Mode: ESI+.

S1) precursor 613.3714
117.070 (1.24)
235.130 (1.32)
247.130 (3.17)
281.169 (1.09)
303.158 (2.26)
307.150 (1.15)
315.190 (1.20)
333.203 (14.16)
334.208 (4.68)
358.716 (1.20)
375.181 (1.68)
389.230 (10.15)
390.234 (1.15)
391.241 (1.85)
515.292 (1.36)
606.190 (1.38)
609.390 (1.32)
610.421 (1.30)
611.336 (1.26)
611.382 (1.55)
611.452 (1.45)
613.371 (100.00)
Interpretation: Best ion formula, uncertain: C34H54NaO8+. (p = 0.87). Observed at 8.3 min.
Peak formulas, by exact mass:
- 613.371 C34H54NaO8+ precursor
- 389.230 C21H34NaO5+
- 375.181 C21H27O6+
- 333.203 C18H30NaO4+
- 303.158 C16H24NaO4+
- 247.130 C13H20NaO3+
- 235.130 C12H20NaO3+
- 117.070 C9H9+

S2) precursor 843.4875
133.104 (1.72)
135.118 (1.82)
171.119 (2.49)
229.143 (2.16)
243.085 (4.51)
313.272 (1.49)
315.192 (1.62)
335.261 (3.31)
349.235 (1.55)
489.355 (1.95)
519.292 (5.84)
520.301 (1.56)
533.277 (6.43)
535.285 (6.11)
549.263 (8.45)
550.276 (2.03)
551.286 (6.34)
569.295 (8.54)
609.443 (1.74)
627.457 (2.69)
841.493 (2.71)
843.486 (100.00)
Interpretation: Best ion formula, uncertain: C45H72NaO13+. A better scan would help confirm this. (p = 0.79). Observed at 8.3 min.
Peak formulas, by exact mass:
- 843.486 C45H72NaO13+ precursor
- 627.457 C37H64NaO6+
- 551.286 C29H43O10+
- 533.277 C29H41O9+
- 520.301 C27H45NaO8+•
- 519.292 C27H44NaO8+
- 489.355 C28H50NaO5+
- 349.235 C19H34NaO4+
- 315.192 C18H28NaO3+
- 243.085 C9H16NaO6+

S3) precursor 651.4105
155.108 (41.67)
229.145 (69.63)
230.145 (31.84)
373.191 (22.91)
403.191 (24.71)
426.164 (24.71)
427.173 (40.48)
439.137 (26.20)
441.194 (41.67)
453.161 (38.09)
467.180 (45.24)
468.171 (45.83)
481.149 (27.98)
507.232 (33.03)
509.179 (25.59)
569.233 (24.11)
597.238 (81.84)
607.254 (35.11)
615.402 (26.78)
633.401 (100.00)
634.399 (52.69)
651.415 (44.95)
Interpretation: Best ion formula, uncertain: C36H59O10+. Some main peaks are unassigned, so the spectrum may be mixed. Observed at 8.4 min.

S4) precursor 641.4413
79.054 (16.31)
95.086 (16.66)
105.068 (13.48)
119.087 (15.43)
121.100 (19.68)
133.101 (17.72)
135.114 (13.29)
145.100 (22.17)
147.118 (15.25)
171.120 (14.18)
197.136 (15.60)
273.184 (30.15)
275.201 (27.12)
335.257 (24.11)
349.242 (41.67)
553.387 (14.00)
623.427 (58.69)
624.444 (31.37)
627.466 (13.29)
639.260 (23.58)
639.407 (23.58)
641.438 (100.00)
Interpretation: By mass alone: 133.101 C10H13+, 79.054 C6H7+. No formula scored well. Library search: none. Observed at 8.3 min.

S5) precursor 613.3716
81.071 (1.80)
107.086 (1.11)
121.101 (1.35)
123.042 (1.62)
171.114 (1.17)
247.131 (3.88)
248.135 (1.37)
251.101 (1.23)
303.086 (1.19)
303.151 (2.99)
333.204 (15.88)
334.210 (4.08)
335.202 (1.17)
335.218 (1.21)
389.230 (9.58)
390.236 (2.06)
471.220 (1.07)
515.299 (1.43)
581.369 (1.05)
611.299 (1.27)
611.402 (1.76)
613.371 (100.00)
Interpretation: Best ion formula, uncertain: C34H54NaO8+. (p = 0.87). Observed at 8.3 min.
Structure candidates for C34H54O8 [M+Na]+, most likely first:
- CC(=O)OCC1(C)C(O)CCC2(C)C1CCC1(C)C2CC=C2C3CC(C)(C)C(O)C(OC(C)=O)C3(CO)C(O)CC21C (4%)
- CC(=O)OCC1(C)C(O)CCC2(C)C1CCC1(C)C2CC=C2C3CC(C)(C)C(O)C(O)C3(COC(C)=O)C(O)CC21C (3%)
- CC(=O)OC1C(O)C2(CO)C(CC1(C)C)C1=CCC3C4(C)CCC(O)C(C)(C)C4CCC3(C)C1(C)C(OC(C)=O)C2O (3%)
- other (90%)
Peak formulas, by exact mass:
- 613.371 C34H54NaO8+ precursor
- 389.230 C21H34NaO5+
- 335.202 C23H27O2+
- 333.204 C18H30NaO4+
- 303.086 C16H15O6+
- 247.131 C13H20NaO3+
- 123.042 C5H8NaO2+
- 121.101 C9H13+
- 107.086 C8H11+

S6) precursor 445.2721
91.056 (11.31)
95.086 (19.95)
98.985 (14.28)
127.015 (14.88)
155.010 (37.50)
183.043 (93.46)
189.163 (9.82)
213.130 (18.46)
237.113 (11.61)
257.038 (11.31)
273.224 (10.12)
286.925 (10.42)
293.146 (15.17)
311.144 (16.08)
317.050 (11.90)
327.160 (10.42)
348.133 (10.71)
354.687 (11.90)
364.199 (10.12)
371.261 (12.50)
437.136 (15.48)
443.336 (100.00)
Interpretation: Best ion formula, uncertain: C23H42O6P+. This ion alone may not settle the call. Observed at 8.4 min.

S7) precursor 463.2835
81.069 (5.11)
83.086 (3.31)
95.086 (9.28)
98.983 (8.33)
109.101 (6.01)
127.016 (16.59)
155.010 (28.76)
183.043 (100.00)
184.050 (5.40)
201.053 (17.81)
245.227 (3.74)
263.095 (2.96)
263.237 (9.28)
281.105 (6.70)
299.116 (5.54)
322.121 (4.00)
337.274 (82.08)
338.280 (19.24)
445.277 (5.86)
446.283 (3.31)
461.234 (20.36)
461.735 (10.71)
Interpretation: Tentatively CCCCCC=CCC=CCCCCCCCC(=O)OCC(O)COP(=O)(O)OCC or a related isomer (C23H43O7P, [M+H]+). Class: Glycerophospholipids. (p = 0.52). Observed at 8.4 min.
Structure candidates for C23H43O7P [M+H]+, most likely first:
- CCCCCC=CCC=CCCCCCCCC(=O)OCC(O)COP(=O)(O)OCC (41%)
- CCCCCC=CCC=CCCCCCCCC(=O)OC(CO)COP(=O)(O)OCC (in silico) (5%)
- other (54%)
Peak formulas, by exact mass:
- 337.274 C21H37O3+ loss of C2H7O4P
- 263.237 C18H31O+
- 201.053 C5H14O6P+
- 183.043 C5H12O5P+
- 155.010 C3H8O5P+
- 127.016 C2H8O4P+
- 109.101 C8H13+
- 95.086 C7H11+
- 81.069 C6H9+

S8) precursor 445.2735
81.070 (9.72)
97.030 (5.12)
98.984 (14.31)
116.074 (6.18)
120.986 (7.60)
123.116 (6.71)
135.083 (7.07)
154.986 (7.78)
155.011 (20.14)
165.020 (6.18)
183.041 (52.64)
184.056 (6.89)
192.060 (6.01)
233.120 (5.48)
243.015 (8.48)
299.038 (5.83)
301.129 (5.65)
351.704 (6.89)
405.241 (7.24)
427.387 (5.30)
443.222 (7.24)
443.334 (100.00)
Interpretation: Best ion formula, uncertain: C23H42O6P+. This ion alone may not settle the call. Observed at 8.4 min.

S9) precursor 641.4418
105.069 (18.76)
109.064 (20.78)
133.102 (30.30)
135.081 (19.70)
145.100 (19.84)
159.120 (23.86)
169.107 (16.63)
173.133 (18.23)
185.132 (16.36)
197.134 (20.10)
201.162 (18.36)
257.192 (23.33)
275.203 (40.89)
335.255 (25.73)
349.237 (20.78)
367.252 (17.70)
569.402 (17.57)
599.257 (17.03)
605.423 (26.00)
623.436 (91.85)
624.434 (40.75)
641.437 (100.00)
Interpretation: By mass alone: 173.133 C13H17+, 135.081 C9H11O+, 133.102 C10H13+. No formula scored well. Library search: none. Observed at 8.3 min.

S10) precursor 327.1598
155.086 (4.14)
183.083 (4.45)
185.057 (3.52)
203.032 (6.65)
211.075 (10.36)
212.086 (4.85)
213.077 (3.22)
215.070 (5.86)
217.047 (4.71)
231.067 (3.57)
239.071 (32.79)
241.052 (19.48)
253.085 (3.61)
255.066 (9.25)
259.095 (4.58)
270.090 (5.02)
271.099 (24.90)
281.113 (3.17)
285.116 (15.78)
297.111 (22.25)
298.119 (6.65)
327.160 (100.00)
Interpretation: The ion is C20H23O4+. A better scan would help confirm this. Observed at 8.4 min.

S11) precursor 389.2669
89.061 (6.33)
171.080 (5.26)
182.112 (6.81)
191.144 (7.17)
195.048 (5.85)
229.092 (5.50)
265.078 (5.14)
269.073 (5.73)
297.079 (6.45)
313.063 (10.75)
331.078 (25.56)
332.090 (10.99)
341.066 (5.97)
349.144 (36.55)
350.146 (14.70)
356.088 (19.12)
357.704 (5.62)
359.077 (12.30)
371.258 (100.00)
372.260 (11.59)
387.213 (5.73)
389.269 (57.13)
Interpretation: Best ion formula, uncertain: C22H38NaO4+. A better scan would help confirm this. Observed at 8.2 min.

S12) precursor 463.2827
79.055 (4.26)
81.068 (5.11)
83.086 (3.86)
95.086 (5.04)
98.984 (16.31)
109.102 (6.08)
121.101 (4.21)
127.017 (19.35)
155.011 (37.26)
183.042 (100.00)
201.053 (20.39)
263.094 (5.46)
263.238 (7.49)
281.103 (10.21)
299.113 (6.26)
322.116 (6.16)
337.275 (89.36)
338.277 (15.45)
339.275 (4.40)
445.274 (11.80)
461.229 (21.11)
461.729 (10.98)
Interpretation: Tentatively CCCCCC=CCC=CCCCCCCCC(=O)OCC(O)COP(=O)(O)OCC or a related isomer (C23H43O7P, [M+H]+). Class: Glycerophospholipids. (p = 0.52). Observed at 8.4 min.
Structure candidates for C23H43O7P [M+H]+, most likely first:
- CCCCCC=CCC=CCCCCCCCC(=O)OCC(O)COP(=O)(O)OCC (41%)
- CCCCCC=CCC=CCCCCCCCC(=O)OC(CO)COP(=O)(O)OCC (in silico) (5%)
- other (54%)
Peak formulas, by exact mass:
- 337.275 C21H37O3+ loss of C2H7O4P
- 201.053 C5H14O6P+
- 183.042 C5H12O5P+
- 155.011 C3H8O5P+
- 127.017 C2H8O4P+
- 121.101 C9H13+
- 109.102 C8H13+
- 98.984 H4O4P+
- 95.086 C7H11+
- 79.055 C6H7+

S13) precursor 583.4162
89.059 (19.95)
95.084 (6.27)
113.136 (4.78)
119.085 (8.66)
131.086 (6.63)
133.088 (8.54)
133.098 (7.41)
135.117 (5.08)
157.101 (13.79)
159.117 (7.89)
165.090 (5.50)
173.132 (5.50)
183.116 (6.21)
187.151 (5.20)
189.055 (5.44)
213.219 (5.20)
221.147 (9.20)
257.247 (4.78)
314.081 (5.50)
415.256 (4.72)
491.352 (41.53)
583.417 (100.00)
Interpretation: Best ion formula, uncertain: C40H55O3+. A better scan would help confirm this. (p = 0.84). Observed at 8.3 min.
Structure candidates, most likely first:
- 9'-cis-neoxanthin, CC(C=C=C1C(C)(C)CC(O)CC1(C)O)=CC=CC(C)=CC=CC=C(C)C=CC=C(C)C=CC12OC1(C)CC(O)CC2(C)C as [M+H-H2O]+ (17%)
- Adonixanthin, CC(C=CC=C(C)C=CC1=C(C)CC(O)CC1(C)C)=CC=CC=C(C)C=CC=C(C)C=CC1=C(C)C(=O)C(O)CC1(C)C as [M+H]+ (9%)
- 7,8-Didehydrodeepoxysalmoxanthin/ Gobiusxanthin, CC(C#CC1=C(C)CC(O)CC1(C)C)=CC=CC(C)=CC=CC=C(C)C=CC=C(C)C=CC1(O)C(C)=CC(O)CC1(C)C as [M+H]+ (6%)
- other (68%)
Peak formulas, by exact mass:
- 583.417 C40H55O3+ precursor
- 491.352 C33H47O3+ loss of C7H8
- 257.247 C16H33O2+
- 189.055 C11H9O3+
- 183.116 C14H15+
- 173.132 C13H17+
- 165.090 C10H13O2+
- 159.117 C12H15+
- 157.101 C12H13+
- 135.117 C10H15+
- 131.086 C10H11+
- 119.085 C9H11+

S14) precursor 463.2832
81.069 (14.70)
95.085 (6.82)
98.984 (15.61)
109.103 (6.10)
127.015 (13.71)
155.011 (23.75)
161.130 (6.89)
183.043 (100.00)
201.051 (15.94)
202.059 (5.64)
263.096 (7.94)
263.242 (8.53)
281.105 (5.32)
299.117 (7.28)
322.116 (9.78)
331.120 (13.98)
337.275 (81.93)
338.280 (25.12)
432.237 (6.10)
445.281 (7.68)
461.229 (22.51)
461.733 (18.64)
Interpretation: The ion is C23H44O7P+. A better scan would help confirm this. Observed at 8.4 min.

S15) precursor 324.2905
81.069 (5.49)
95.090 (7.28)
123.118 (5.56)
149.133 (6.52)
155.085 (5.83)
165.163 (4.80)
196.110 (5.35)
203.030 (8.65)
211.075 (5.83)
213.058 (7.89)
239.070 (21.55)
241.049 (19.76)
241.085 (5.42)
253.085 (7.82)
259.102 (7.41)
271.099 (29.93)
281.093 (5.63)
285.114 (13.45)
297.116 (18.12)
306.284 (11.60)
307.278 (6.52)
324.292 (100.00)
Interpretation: Best ion formula, uncertain: C20H38NO2+. Observed at 8.2 min.

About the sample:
Source: Citrus sinensis
MS platform: maXis 4G
Preparation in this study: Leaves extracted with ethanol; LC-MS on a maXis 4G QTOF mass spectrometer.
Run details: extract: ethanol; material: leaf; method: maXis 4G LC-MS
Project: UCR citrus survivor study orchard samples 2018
